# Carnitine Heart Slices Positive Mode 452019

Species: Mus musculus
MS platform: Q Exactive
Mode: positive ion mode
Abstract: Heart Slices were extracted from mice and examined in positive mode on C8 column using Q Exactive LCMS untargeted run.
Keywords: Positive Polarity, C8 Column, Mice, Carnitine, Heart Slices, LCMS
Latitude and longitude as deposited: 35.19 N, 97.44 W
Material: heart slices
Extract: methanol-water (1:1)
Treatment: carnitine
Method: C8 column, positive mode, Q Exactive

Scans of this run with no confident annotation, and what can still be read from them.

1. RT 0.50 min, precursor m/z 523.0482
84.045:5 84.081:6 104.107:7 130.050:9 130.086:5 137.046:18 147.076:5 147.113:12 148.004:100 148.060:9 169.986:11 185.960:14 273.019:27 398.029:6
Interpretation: Small ions: 147.113 C6H15N2O2+, 147.076 C5H11N2O3+, 130.050 C5H8NO3+, 104.107 C5H14NO+, 84.081 C5H10N+.

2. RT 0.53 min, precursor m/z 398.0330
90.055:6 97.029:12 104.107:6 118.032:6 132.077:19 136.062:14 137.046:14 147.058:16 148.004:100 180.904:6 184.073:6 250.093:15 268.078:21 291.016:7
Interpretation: Small ions: 104.107 C5H14NO+, 97.029 C5H5O2+, 90.055 C3H8NO2+.

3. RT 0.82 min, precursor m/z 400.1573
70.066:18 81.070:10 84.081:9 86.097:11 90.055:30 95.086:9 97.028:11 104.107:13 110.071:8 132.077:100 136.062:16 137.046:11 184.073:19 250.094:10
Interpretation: Small ions: 110.071 C5H8N3+, 104.107 C5H14NO+, 95.086 C7H11+, 90.055 C3H8NO2+, 86.097 C5H12N+, 84.081 C5H10N+, 81.070 C6H9+, 70.066 C4H8N+. Commonly read as 70.066 (proline immonium), though other structures fit.

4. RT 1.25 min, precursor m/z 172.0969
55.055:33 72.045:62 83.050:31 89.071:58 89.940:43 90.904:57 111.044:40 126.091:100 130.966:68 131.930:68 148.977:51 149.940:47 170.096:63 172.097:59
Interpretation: Tentative composition C8H14NO3+.

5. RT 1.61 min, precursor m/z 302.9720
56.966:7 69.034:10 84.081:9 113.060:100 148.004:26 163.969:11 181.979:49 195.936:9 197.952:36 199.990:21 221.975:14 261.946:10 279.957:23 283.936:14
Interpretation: Small ions: 84.081 C5H10N+, 69.034 C4H5O+.

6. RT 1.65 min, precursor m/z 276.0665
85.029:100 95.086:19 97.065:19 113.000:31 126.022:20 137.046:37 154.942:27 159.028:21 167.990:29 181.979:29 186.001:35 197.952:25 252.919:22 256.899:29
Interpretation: Small ions: 97.065 C6H9O+, 95.086 C7H11+, 85.029 C4H5O2+.

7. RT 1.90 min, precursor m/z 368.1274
79.055:27[C6H7+] 81.070:44[C6H9+] 91.055:35[C7H7+] 95.086:44[C7H11+] 105.070:28[C8H9+] 106.065:100[C7H8N+] 109.101:33[C8H13+] 128.053:29[C6H10NS+] 147.117:43[C11H15+] 160.043:37[C6H10NO2S+] 161.132:33[C12H17+] 175.086:28[C10H11N2O+ (C6H11NO4S lost)] 307.111:43[C15H19N2O3S+ (CH3NO2 lost)] 324.137:59[C15H22N3O3S+ (CO2 lost)]
Interpretation: [M+H]+ of C16H21N3O5S; probably CC1(C)SC(C(NC(=O)C(N)c2ccccc2)C(=O)O)NC1C(=O)O or a near isomer.
Chance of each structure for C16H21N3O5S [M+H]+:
- CC1(C)SC(C(NC(=O)C(N)c2ccccc2)C(=O)O)NC1C(=O)O, p=70%
- other, p=30%

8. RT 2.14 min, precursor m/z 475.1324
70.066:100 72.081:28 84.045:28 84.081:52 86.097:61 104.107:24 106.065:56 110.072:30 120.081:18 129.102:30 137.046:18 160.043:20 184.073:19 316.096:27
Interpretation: Small ions: 120.081 C8H10N+, 110.072 C5H8N3+, 106.065 C7H8N+, 104.107 C5H14NO+, 86.097 C5H12N+, 84.081 C5H10N+, 84.045 C4H6NO+, 72.081 C4H10N+, 70.066 C4H8N+. Commonly read as 120.081 (phenylalanine immonium), 110.072 (histidine immonium), 104.107 (choline), though other structures fit.

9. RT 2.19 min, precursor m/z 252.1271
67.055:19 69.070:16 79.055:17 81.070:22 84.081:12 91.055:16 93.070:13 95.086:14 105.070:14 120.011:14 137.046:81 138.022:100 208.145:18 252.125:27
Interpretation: Small ions: 105.070 C8H9+, 95.086 C7H11+, 93.070 C7H9+, 91.055 C7H7+, 84.081 C5H10N+, 81.070 C6H9+, 79.055 C6H7+, 69.070 C5H9+, 67.055 C5H7+. Commonly read as 91.055 (benzyl or tropylium), though other structures fit.

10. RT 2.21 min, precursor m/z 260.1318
60.081:9[C3H10N+] 67.055:9[C5H7+ (C7H15NO3S lost)] 69.070:9[C5H9+ (C7H13NO3S lost)] 79.055:10[C6H7+ (C6H15NO3S lost)] 81.070:10[C6H9+ (C6H13NO3S lost)] 83.050:10[C5H7O+ (C7H15NO2S lost)] 85.029:100[C4H5O2+ (C8H17NOS lost)] 87.045:14[C4H7O2+ (C8H15NOS lost)] 95.086:9[C7H11+ (C5H11NO3S lost)] 104.071:11[C4H10NO2+ (C8H12OS lost)] 139.112:31[C9H15O+ (C3H7NO2S lost)] 242.175:24 258.115:9 258.170:12
Interpretation: Ion C12H22NO3S+, likely [M+H]+ of C12H21NO3S; structure open.

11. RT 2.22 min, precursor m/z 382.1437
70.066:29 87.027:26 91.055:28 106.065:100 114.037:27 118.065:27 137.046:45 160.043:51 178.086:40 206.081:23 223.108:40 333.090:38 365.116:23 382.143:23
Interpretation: Small ions: 118.065 C8H8N+, 106.065 C7H8N+, 91.055 C7H7+, 70.066 C4H8N+. Commonly read as 91.055 (benzyl or tropylium), 70.066 (proline immonium), though other structures fit.

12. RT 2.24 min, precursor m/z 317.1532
67.055:27[C5H7+] 79.055:43[C6H7+] 81.034:36[C5H5O+] 81.070:78[C6H9+] 86.097:41[C5H12N+] 91.055:27[C7H7+] 93.070:29[C7H9+] 99.081:61[C6H11O+] 104.107:35[C5H14NO+] 137.046:27 139.112:56[C9H15O+ (C5H10N2O3S lost)] 214.097:29 228.113:30 299.113:100
Interpretation: Tentative composition C14H25N2O4S+. Another ion of the same compound would help confirm this.

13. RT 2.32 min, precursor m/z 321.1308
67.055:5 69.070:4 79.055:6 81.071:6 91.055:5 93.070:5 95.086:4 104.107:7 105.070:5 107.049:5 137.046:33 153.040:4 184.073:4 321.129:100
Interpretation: Small ions: 105.070 C8H9+, 104.107 C5H14NO+, 95.086 C7H11+, 93.070 C7H9+, 91.055 C7H7+, 81.071 C6H9+, 79.055 C6H7+, 69.070 C5H9+, 67.055 C5H7+. Commonly read as 104.107 (choline), 91.055 (benzyl or tropylium), though other structures fit.

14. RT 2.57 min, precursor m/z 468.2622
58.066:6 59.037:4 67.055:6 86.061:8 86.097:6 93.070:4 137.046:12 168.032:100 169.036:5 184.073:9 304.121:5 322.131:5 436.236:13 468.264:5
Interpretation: Small ions: 86.097 C5H12N+, 86.061 C4H8NO+, 67.055 C5H7+, 58.066 C3H8N+.

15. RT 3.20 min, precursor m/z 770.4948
60.081:6[C3H10N+] 86.097:32[C5H12N+] 125.000:21[C2H6O4P+] 184.073:100[C5H15NO4P+]
Interpretation: A weak lead: PS 35:4, C41H72NO10P, [M+H]+. This scan alone may not settle the call.

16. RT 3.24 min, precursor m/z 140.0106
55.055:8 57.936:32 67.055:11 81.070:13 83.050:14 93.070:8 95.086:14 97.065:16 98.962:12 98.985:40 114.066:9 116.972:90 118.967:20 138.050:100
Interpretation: Unassigned.

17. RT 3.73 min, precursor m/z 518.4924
55.055:4[C4H7+] 67.055:7[C5H7+] 79.055:5[C6H7+] 81.070:6[C6H9+] 82.066:20[C5H8N+] 95.086:6[C7H11+] 96.081:4[C6H10N+] 184.073:6 250.253:7[C17H32N+] 262.252:100[C18H32N+] 263.256:16 280.263:10[C18H34NO+] 518.492:7[C34H64NO2+ (precursor)]
Interpretation: A weak lead: Cer 34:2;O2, C34H65NO3, [M+H-H2O]+.

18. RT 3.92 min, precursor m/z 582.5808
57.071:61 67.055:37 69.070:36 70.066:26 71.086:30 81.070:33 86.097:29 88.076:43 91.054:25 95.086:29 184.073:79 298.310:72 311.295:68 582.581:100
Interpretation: Small ions: 95.086 C7H11+, 91.054 C7H7+, 88.076 C4H10NO+, 86.097 C5H12N+, 81.070 C6H9+, 71.086 C5H11+, 70.066 C4H8N+, 69.070 C5H9+, 67.055 C5H7+, 57.071 C4H9+. Commonly read as 91.054 (benzyl or tropylium), 70.066 (proline immonium), though other structures fit.

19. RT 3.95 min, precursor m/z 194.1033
67.055:90[C5H7+ (C3H5N5O lost)] 79.055:53 81.034:62[C5H5O+ (C3H7N5 lost)] 81.045:100[C4H5N2+ (C4H7N3O lost)] 81.070:92 93.070:74 95.086:56 105.070:51 110.072:57[C5H8N3+ (C3H4N2O lost)] 114.066:99[C4H8N3O+ (C4H4N2 lost)] 135.044:94 136.087:50[C7H10N3+ (CH2N2O lost)] 151.098:51[C7H11N4+ (HNCO lost)] 166.108:73[C7H12N5+ (CO lost)]
Interpretation: Tentative composition C8H12N5O+. Another ion of the same compound would help confirm this.

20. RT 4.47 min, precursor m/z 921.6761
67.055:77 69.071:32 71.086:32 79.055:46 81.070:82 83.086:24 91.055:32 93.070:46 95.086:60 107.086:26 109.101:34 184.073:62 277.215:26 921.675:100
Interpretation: Small ions: 109.101 C8H13+, 107.086 C8H11+, 95.086 C7H11+, 93.070 C7H9+, 91.055 C7H7+, 83.086 C6H11+, 81.070 C6H9+, 79.055 C6H7+, 71.086 C5H11+, 69.071 C5H9+, 67.055 C5H7+. Commonly read as 91.055 (benzyl or tropylium), though other structures fit.

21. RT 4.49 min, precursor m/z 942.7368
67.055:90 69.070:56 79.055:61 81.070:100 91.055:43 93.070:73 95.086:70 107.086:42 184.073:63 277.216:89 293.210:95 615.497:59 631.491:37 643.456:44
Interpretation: Small ions: 107.086 C8H11+, 95.086 C7H11+, 93.070 C7H9+, 91.055 C7H7+, 81.070 C6H9+, 79.055 C6H7+, 69.070 C5H9+, 67.055 C5H7+. Commonly read as 91.055 (benzyl or tropylium), though other structures fit.

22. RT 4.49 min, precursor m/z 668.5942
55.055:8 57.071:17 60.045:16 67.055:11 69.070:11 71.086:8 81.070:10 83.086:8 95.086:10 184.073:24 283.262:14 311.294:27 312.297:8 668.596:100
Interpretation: Small ions: 95.086 C7H11+, 83.086 C6H11+, 81.070 C6H9+, 71.086 C5H11+, 69.070 C5H9+, 67.055 C5H7+, 60.045 C2H6NO+, 57.071 C4H9+, 55.055 C4H7+.

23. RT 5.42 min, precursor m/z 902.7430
67.055:97[C5H7+] 69.070:54[C5H9+] 71.086:31[C5H11+] 79.055:41[C6H7+] 81.070:100[C6H9+] 83.086:37[C6H11+] 91.055:29[C7H7+] 93.070:45[C7H9+] 95.086:88[C7H11+] 109.101:42[C8H13+] 293.210:61 575.503:48 601.518:35 603.538:51[C39H71O4+]
Interpretation: Tentative composition C53H101NNaO8+. Another ion of the same compound would help confirm this.

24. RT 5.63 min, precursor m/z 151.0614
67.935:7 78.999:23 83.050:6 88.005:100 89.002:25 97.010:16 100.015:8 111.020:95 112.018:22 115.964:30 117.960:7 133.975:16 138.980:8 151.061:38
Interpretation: Tentative composition C6H7N4O+. This spectrum alone may not be enough to confirm it. Some main peaks are unassigned, so the spectrum may be mixed.

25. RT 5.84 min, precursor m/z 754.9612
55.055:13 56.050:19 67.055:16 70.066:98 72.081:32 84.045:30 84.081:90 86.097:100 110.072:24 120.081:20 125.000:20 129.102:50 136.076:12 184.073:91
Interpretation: Small ions: 120.081 C8H10N+, 110.072 C5H8N3+, 86.097 C5H12N+, 84.081 C5H10N+, 84.045 C4H6NO+, 72.081 C4H10N+, 70.066 C4H8N+, 67.055 C5H7+, 56.050 C3H6N+, 55.055 C4H7+. Commonly read as 120.081 (phenylalanine immonium), 110.072 (histidine immonium), 84.081 (lysine or pipecolate immonium), though other structures fit.

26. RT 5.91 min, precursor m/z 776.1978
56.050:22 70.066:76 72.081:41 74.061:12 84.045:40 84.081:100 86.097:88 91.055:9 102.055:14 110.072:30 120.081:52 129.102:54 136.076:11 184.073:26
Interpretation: Small ions: 120.081 C8H10N+, 110.072 C5H8N3+, 102.055 C4H8NO2+, 91.055 C7H7+, 86.097 C5H12N+, 84.081 C5H10N+, 84.045 C4H6NO+, 74.061 C3H8NO+, 72.081 C4H10N+, 70.066 C4H8N+, 56.050 C3H6N+. Commonly read as 120.081 (phenylalanine immonium), 110.072 (histidine immonium), 84.081 (lysine or pipecolate immonium), though other structures fit.

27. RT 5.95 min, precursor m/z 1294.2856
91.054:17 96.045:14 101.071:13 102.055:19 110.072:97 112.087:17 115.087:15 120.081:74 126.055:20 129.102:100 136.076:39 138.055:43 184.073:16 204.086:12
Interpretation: Small ions: 120.081 C8H10N+, 115.087 C5H11N2O+, 112.087 C5H10N3+, 110.072 C5H8N3+, 102.055 C4H8NO2+, 101.071 C4H9N2O+, 91.054 C7H7+. Commonly read as 120.081 (phenylalanine immonium), 110.072 (histidine immonium), 91.054 (benzyl or tropylium), though other structures fit.

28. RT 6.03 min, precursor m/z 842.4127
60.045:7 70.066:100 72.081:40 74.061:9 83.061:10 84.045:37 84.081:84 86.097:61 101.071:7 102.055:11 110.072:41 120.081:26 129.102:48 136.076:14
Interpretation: Small ions: 120.081 C8H10N+, 110.072 C5H8N3+, 102.055 C4H8NO2+, 101.071 C4H9N2O+, 86.097 C5H12N+, 84.081 C5H10N+, 84.045 C4H6NO+, 83.061 C4H7N2+, 74.061 C3H8NO+, 72.081 C4H10N+, 70.066 C4H8N+, 60.045 C2H6NO+. Commonly read as 120.081 (phenylalanine immonium), 110.072 (histidine immonium), 84.081 (lysine or pipecolate immonium), though other structures fit.

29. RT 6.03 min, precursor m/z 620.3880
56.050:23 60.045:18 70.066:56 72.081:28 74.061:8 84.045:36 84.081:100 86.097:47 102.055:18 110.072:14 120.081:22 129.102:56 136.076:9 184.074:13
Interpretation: Small ions: 136.076 C8H10NO+, 120.081 C8H10N+, 110.072 C5H8N3+, 102.055 C4H8NO2+, 86.097 C5H12N+, 84.081 C5H10N+, 84.045 C4H6NO+, 74.061 C3H8NO+, 72.081 C4H10N+, 70.066 C4H8N+, 60.045 C2H6NO+, 56.050 C3H6N+. Commonly read as 120.081 (phenylalanine immonium), 84.081 (lysine or pipecolate immonium), 84.045 (glutamate or glutamine fragment), though other structures fit.
